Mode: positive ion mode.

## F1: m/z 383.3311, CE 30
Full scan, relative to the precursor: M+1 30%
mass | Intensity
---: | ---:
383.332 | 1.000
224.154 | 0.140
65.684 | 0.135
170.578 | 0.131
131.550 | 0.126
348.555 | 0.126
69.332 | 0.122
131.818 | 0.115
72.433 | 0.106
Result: Ion formula probably C27H43O+. A better scan would help confirm this. Elutes at 22.1 min.

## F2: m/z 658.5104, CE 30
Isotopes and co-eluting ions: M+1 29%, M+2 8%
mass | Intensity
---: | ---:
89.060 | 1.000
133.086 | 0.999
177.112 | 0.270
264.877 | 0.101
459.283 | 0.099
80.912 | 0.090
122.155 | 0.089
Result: C33H72NO11+; most likely C33H68O11 as [M+NH4]+. No structure assigned. (p = 0.78). Elutes at 22.1 min.
Candidates for C33H68O11 [M+NH4]+, with the chance of each: C13-Alcohol-10-ethoxylate, CCCCCCCCCCCCCOCCOCCOCCOCCOCCOCCOCCOCCOCCOCCO, p=0.23; CCCCCCCCCCCC(C)OCCOCCOCCOCCOCCOCCOCCOCCOCCOCCO, p=0.20; CC(C)CCCCCCCCCCOCCOCCOCCOCCOCCOCCOCCOCCOCCOCCO, p=0.05; none of these, p=0.52

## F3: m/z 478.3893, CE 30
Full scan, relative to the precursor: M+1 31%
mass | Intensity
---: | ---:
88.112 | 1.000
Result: Ion formula C29H52NO4+; adduct and structure open. A better scan would help confirm this. (p = 0.91). Elutes at 22.1 min.

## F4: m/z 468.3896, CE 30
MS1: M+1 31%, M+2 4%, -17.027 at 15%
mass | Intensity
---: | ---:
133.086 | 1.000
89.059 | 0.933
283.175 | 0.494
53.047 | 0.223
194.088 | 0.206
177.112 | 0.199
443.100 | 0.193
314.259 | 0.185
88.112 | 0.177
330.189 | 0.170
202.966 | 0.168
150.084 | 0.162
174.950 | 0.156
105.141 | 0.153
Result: Ion formula probably C24H54NO7+. A better scan would help confirm this. (p = 0.79). Elutes at 22.1 min.
Candidates for C24H50O7 [M+NH4]+, with the chance of each: Hexaethylene glycol monododecyl ether, CCCCCCCCCCCCOCCOCCOCCOCCOCCOCCO, p=0.19; none of these, p=0.81

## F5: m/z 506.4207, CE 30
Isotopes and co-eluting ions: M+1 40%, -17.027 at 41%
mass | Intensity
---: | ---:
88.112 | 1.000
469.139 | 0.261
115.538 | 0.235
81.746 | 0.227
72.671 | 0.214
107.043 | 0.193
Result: Ion formula probably C31H56NO4+. A better scan would help confirm this. Some main peaks are unassigned, so the spectrum may be mixed. Elutes at 22.1 min.

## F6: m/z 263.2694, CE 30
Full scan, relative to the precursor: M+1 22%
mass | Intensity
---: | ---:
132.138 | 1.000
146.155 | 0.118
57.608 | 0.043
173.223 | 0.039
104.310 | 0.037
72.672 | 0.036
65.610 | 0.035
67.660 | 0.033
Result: Ion formula probably C14H35N2O2+. A better scan would help confirm this. (p = 0.73). Elutes at 22.1 min.

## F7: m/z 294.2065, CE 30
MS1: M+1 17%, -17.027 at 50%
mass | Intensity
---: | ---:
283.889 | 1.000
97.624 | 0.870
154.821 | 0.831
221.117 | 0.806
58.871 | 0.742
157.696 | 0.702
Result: Ion formula probably C17H28NO3+. A better scan would help confirm this. Some main peaks are unassigned, so the spectrum may be mixed. Elutes at 22.1 min.

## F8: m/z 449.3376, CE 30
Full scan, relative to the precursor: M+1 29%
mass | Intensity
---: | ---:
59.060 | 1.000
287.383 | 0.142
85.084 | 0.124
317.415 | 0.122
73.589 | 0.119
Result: Ion formula probably C26H45N2O4+. A better scan would help confirm this. (p = 0.78). Elutes at 22.1 min.

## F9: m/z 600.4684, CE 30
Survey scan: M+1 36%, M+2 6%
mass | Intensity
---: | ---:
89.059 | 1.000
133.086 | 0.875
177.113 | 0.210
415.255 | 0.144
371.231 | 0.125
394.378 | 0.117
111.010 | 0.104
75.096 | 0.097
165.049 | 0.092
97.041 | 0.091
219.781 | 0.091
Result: [M+NH4]+ of C30H62O10; probably Polidocanol, CCCCCCCCCCCCOCCOCCOCCOCCOCCOCCOCCOCCOCCO or a near isomer. A better scan would help confirm this. (p = 0.76). Elutes at 22.1 min.
Candidates for C30H62O10 [M+NH4]+, with the chance of each: Polidocanol, CCCCCCCCCCCCOCCOCCOCCOCCOCCOCCOCCOCCOCCO, p=0.76; none of these, p=0.24

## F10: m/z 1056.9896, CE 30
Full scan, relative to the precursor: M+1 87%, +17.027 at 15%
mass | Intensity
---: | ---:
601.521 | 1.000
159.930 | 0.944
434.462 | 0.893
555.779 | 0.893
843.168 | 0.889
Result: Ion formula probably C68H130NO6+. Some main peaks are unassigned, so the spectrum may be mixed. Elutes at 22.0 min.

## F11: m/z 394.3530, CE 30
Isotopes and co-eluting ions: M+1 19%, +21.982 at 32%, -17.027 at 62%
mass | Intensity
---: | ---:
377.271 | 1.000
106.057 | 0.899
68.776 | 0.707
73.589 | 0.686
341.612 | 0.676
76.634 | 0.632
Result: Ion formula probably C21H48NO5+. A better scan would help confirm this. Some main peaks are unassigned, so the spectrum may be mixed. Elutes at 22.1 min.

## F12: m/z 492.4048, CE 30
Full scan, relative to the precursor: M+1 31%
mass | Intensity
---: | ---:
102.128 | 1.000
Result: Ion formula probably C30H54NO4+. (p = 0.72). Elutes at 22.1 min.

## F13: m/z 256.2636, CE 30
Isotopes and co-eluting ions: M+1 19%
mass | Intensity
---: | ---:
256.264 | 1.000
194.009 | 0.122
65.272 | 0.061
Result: Ion formula probably C16H34NO+. A better scan would help confirm this. Elutes at 22.1 min.

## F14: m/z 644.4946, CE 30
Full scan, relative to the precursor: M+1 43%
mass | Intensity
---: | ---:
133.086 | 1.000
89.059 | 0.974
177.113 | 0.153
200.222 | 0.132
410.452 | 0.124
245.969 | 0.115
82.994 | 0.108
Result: C32H70NO11+; most likely C32H66O11 as [M+NH4]+. No structure assigned. (p = 0.86). Elutes at 22.1 min.
Candidates for C32H66O11 [M+NH4]+, with the chance of each: CCCCCCCCCCCCOCCOCCOCCOCCOCCOCCOCCOCCOCCOCCO, p=0.37; CC(C)CC(C)CC(CC(C)C)OCCOCCOCCOCCOCCOCCOCCOCCOCCOCCO, p=0.06; CCCCCCCCCCC(C)OCCOCCOCCOCCOCCOCCOCCOCCOCCOCCO (in silico), p=0.04; none of these, p=0.53

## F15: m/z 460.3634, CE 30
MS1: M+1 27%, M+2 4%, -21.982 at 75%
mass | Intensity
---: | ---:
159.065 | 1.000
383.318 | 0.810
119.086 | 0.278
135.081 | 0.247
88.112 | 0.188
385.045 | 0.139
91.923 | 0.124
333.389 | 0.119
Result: Ion formula probably C25H50NO6+. Elutes at 22.0 min.

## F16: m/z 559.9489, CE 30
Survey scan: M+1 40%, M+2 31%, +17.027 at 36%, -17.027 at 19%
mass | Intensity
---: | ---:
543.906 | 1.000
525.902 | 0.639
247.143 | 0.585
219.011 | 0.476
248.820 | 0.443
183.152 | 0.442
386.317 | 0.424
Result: Reads as inorganic or metal-containing ion. A better scan would help confirm this. (p = 0.78). Elutes at 22.1 min.

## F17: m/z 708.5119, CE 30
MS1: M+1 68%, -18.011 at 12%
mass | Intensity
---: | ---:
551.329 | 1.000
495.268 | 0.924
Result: Ion formula probably C49H67NNaO+. A better scan would help confirm this. Elutes at 22.1 min.

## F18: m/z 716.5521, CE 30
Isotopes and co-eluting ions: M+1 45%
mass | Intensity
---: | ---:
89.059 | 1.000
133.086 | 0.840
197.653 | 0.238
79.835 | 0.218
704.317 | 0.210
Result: Ion formula probably C36H78NO12+. (p = 0.59). Elutes at 22.1 min.
Candidates for C36H74O12 [M+NH4]+, with the chance of each: CCCCCCCCCCCCCCOCCOCCOCCOCCOCCOCCOCCOCCOCCOCCOCCO, p=0.30; none of these, p=0.70

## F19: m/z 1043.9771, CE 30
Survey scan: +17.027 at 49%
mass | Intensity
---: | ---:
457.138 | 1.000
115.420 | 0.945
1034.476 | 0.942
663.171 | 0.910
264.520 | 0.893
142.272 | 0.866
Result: Ion formula C67H128NO6+; adduct and structure open. The selected precursor is its M+1 isotope peak. Elutes at 22.1 min.

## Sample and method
Species: Caenorhabditis elegans
Acquired on: Thermo Orbitrap ID-X Tribrid
Run details: material: whole worms (day 1 adults); genotype: osm-8(dr170) mutant; medium: NGM plates with OP50, 51 mM NaCl; method: positive mode lipidomics, C18; time: day 1 adult; chromatography: Reversed phase; Thermo Accucore Vanquish C18+ UHPLC (100 x 2.1mm, 1.5um)
Data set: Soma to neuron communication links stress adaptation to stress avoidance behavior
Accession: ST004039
